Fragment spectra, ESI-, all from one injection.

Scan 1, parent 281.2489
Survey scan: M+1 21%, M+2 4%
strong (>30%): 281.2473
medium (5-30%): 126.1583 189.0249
Composition C18H33O2-; not identified further. A better scan would help confirm this. Retention time: 13.4 min. CE 77.

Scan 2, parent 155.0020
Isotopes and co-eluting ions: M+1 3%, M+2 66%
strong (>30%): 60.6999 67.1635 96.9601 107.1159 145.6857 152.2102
Best ion formula, uncertain: C3H7O5S-. A better scan would help confirm this. Retention time: 13.4 min. CE 77.

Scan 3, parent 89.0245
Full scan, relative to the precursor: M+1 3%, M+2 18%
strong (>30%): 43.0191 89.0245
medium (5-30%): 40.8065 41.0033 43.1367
Composition C3H5O3-; not identified further. Retention time: 13.5 min. CE 77.
Peak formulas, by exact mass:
  41.0033 = C2HO- loss of CH4O2
  43.0191 = C2H3O- loss of CH2O2
  89.0245 = C3H5O3- precursor

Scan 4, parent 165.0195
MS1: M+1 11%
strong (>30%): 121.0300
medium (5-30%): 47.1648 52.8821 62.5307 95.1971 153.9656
Likely formula C8H6O4 ([M-H]-, ion C8H5O4-). A better scan would help confirm this. Retention time: 13.4 min. CE 77.
Peak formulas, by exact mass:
  121.0300 = C7H5O2- loss of CO2

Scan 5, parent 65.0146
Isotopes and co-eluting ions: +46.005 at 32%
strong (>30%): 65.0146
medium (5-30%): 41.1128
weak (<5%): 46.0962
Best ion formula, uncertain: C3HN2-. A better scan would help confirm this. Retention time: 13.4 min. CE 77.

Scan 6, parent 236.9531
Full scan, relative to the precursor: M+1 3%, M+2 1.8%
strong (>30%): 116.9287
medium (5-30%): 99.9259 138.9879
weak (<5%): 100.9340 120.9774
Reads as inorganic or metal-containing ion. Retention time: 13.5 min. CE 77.

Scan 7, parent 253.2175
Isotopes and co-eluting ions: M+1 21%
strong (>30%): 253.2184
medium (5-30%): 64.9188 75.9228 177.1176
Composition C16H29O2-; not identified further. Retention time: 13.4 min. CE 77.

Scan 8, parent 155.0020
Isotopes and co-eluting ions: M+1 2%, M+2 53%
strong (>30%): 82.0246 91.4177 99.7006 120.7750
Best ion formula, uncertain: C3H7O5S-. A better scan would help confirm this. Much of the strong signal is not assigned to this ion. Retention time: 13.4 min. CE 77.

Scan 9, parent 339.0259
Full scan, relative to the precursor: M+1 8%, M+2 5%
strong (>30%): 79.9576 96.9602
Reads as inorganic or metal-containing ion. Retention time: 13.5 min. CE 77.

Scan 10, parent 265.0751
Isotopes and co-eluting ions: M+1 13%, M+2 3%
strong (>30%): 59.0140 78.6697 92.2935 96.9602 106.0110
Composition C10H17O6S-; not identified further. A better scan would help confirm this. Retention time: 13.4 min. CE 77.
Peak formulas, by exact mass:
  59.0140 = C2H3O2-
  96.9602 = HO4S- loss of C10H16O2

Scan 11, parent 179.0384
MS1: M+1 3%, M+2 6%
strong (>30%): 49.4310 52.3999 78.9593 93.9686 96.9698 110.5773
Best ion formula, uncertain: C6H11O4S-. A better scan would help confirm this. Much of the strong signal is not assigned to this ion. Retention time: 13.4 min. CE 77.

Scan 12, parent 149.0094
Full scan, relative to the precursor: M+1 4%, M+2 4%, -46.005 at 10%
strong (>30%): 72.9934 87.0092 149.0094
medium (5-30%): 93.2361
Composition C4H5O6-; not identified further. Retention time: 13.4 min. CE 77.
Peak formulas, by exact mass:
  72.9934 = C2HO3- loss of C2H4O3
  87.0092 = C3H3O3- loss of CH2O3
  149.0094 = C4H5O6- precursor

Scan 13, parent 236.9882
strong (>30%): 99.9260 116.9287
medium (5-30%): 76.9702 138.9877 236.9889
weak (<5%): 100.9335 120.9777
Reads as inorganic or metal-containing ion. The spectrum may be mixed. Retention time: 13.5 min. CE 77.

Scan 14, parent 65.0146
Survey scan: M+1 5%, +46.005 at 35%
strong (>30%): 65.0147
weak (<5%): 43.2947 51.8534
Composition C3HN2-; not identified further. A better scan would help confirm this. Retention time: 13.3 min. CE 77.

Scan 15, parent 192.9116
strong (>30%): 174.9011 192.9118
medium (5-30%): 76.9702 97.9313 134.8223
Reads as inorganic or metal-containing ion. A better scan would help confirm this. Retention time: 13.5 min. CE 77.

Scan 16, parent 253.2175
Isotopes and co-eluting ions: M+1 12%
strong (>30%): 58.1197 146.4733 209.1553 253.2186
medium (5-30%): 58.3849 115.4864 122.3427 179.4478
Composition C16H29O2-; not identified further. A better scan would help confirm this. Much of the strong signal is not assigned to this ion. Retention time: 13.5 min. CE 77.

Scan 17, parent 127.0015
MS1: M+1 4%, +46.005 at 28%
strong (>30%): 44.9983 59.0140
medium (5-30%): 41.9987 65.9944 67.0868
Likely salt cluster ion: C3H4O4Na-. Retention time: 13.4 min. CE 77.

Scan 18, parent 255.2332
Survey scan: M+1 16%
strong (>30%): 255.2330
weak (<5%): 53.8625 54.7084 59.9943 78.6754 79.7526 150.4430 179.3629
Composition C16H31O2-; not identified further. A better scan would help confirm this. Retention time: 13.4 min. CE 77.

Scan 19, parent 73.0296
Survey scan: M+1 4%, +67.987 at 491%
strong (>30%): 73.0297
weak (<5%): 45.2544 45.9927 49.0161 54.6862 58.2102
Composition C3H5O2-; not identified further. A better scan would help confirm this. Retention time: 13.4 min. CE 77.

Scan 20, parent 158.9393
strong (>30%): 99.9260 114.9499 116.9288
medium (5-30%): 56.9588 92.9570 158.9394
Reads as metal adduct ion. Retention time: 13.5 min. CE 77.

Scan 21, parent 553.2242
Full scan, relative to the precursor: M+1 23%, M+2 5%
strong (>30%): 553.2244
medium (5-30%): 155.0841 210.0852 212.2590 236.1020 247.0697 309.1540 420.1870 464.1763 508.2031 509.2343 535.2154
Likely formula C21H36N6O10 ([M+Na-2H]-, ion C21H34N6NaO10-). This ion alone may not settle the call. Retention time: 13.4 min. CE 77.
Peak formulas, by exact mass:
  236.1020 = C9H15N3NaO3-
  247.0697 = C10H12N2NaO4-
  464.1763 = C18H27N5NaO8- loss of C3H7NO2
  508.2031 = C20H31N5NaO9- loss of CH3NO
  509.2343 = C20H34N6NaO8- loss of CO2
  535.2154 = C21H32N6NaO9- loss of H2O
  553.2244 = C21H34N6NaO10- precursor

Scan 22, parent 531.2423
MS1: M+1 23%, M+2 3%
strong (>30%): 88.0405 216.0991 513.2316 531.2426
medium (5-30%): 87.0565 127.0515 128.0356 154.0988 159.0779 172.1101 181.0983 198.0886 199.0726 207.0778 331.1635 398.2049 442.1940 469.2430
Tentatively CC(N)C(=O)NC(CCC(=O)NC(CCCC(N)C(=O)O)C(=O)NC(C)C(=O)NC(C)C(=O)O)C(=O)O or a related isomer (C21H36N6O10, [M-H]-). Likely class: Carboxylic acids and derivatives. Retention time: 13.4 min. CE 77.
Structure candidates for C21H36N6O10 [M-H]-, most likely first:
  CC(N)C(=O)NC(CCC(=O)NC(CCCC(N)C(=O)O)C(=O)NC(C)C(=O)NC(C)C(=O)O)C(=O)O: 26%
  other: 74%
Peak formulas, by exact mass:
  87.0565 = C3H7N2O-
  88.0405 = C3H6NO2-
  127.0515 = C5H7N2O2-
  128.0356 = C5H6NO3-
  154.0988 = C7H12N3O-
  159.0779 = C6H11N2O3-
  172.1101 = C7H14N3O2-
  181.0983 = C9H13N2O2-
  198.0886 = C8H12N3O3-
  199.0726 = C8H11N2O4-
  207.0778 = C10H11N2O3-
  216.0991 = C8H14N3O4-
  331.1635 = C13H23N4O6-
  442.1940 = C18H28N5O8- loss of C3H7NO2
  469.2430 = C20H33N6O7- loss of CH2O3
  513.2316 = C21H33N6O9- loss of H2O
  531.2426 = C21H35N6O10- precursor

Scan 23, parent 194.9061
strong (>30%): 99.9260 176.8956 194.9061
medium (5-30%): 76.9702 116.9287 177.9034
Reads as inorganic or metal-containing ion. Retention time: 13.5 min. CE 77.

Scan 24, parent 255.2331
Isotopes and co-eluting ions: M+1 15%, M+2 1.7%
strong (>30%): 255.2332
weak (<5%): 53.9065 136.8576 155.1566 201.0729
Composition C16H31O2-; not identified further. Retention time: 13.4 min. CE 77.

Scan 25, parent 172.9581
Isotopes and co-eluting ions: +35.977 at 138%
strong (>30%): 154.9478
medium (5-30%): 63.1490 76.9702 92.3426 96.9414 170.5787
Best ion formula, uncertain: C2H5O5S2-. A better scan would help confirm this. Retention time: 13.4 min. CE 77.
Peak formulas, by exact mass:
  76.9702 = CHO2S- loss of CH4O3S
  154.9478 = C2H3O4S2- loss of H2O

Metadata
Species: Escherichia coli
Mass spectrometer: Thermo Orbitrap Exploris 240
This injection: dose: 4x MIC; material: bacterial cell pellet; time: 2 h; strain: clinical isolate
Title: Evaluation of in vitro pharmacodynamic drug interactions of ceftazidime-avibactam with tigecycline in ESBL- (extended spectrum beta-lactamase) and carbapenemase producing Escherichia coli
